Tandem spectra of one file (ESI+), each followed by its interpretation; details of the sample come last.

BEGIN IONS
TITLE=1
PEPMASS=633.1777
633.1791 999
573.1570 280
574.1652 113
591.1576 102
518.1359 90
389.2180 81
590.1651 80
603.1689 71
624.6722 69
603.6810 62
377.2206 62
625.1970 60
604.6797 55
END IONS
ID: Tentative composition C28H34NaO15+. This scan alone may not settle the call. tR 5.1 min.

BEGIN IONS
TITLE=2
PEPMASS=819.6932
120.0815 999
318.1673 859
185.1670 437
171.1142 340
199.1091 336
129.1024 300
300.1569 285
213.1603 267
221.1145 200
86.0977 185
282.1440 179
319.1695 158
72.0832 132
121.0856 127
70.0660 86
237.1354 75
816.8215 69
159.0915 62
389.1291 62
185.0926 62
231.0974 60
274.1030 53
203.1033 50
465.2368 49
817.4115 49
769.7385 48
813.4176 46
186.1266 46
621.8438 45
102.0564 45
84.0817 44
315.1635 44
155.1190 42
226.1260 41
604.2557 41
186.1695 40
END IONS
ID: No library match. Formula: undetermined. Small ions: 86.0977 C5H12N+, 70.0660 C4H8N+. tR 4.1 min.

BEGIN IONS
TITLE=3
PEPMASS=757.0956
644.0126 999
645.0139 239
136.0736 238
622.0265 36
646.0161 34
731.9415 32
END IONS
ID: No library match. Formula candidates: C33H25O21+ (93% of fragment height). tR 1.1 min.

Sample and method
Source: Mus musculus
Instrument: impact
Study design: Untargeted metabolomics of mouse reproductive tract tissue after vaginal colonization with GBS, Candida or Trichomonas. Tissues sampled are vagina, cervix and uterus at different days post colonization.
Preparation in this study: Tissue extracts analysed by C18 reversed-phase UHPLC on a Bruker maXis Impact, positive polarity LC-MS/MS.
This injection: treatment: Trichomonas colonization; method: C18 RP-UHPLC positive maXis Impact; material: vagina
